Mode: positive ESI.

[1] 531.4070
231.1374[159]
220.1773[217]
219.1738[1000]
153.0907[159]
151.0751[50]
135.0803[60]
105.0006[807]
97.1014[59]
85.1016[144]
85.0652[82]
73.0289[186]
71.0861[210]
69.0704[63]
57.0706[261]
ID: Low-mass fragments fit 135.0803 C9H11O+, 97.1014 C7H13+, 85.1016 C6H13+, 85.0652 C5H9O+, 73.0289 C3H5O2+, 71.0861 C5H11+, 69.0704 C5H9+. No formula scored well. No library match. It comes off at 61.1 min.

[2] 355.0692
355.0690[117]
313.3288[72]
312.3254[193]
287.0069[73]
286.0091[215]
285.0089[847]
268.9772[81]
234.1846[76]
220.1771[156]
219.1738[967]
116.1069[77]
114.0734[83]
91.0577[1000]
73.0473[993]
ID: Reads as siloxane background ion. It comes off at 61.1 min.

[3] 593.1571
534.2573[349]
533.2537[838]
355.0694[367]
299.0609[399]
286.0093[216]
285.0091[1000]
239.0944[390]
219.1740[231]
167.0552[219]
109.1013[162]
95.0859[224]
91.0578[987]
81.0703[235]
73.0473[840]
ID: Low-mass fragments fit 109.1013 C8H13+, 95.0859 C7H11+, 81.0703 C6H9+. No formula scored well. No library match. It comes off at 61.2 min.

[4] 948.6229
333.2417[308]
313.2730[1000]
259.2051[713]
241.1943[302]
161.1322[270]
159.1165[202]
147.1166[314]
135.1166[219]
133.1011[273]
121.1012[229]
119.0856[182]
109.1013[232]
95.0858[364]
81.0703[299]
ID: Low-mass fragments fit 161.1322 C12H17+, 159.1165 C12H15+, 147.1166 C11H15+, 135.1166 C10H15+, 133.1011 C10H13+, 121.1012 C9H13+, 119.0856 C9H11+, 109.1013 C8H13+, 95.0858 C7H11+, 81.0703 C6H9+. No formula scored well. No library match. It comes off at 61.2 min.

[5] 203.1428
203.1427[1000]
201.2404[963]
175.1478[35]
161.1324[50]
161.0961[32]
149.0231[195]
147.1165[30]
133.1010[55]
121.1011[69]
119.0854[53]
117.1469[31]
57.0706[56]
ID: Best ion formula, uncertain: C14H19O+. Much of the strong signal is not assigned to this ion. It comes off at 61.2 min.

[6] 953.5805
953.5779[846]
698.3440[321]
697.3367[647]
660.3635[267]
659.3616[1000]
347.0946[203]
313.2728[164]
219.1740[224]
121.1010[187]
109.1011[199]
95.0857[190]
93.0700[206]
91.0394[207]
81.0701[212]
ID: Low-mass fragments fit 121.1010 C9H13+, 109.1011 C8H13+, 95.0857 C7H11+, 93.0700 C7H9+, 91.0394 C3H7O3+, 81.0701 C6H9+. No formula scored well. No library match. It comes off at 61.2 min.

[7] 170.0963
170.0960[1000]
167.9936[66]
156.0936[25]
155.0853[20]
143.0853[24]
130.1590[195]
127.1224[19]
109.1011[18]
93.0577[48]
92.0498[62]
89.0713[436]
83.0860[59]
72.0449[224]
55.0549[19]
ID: The ion is C12H12N+. It comes off at 61.2 min.

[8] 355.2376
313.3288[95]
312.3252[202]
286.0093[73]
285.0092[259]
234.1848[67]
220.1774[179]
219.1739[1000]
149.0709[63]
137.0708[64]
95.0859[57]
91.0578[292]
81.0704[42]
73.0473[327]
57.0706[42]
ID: [M+H]+ of C22H30N2O2; a weak lead is 1-[(3,5-ditert-butyl-4-hydroxyphenyl)methyl]-3-phenylurea, CC(C)(C)c1cc(CNC(=O)Nc2ccccc2)cc(C(C)(C)C)c1O or something close to it. Much of the strong signal is not assigned to this ion. It comes off at 61.2 min.

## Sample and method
Species: Nelumbo nucifera
Acquired on: Q Exactive
Study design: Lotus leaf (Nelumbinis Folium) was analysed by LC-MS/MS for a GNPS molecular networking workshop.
Sample metadata: material: leaf; method: Q Exactive
Project: Workshop molecular network
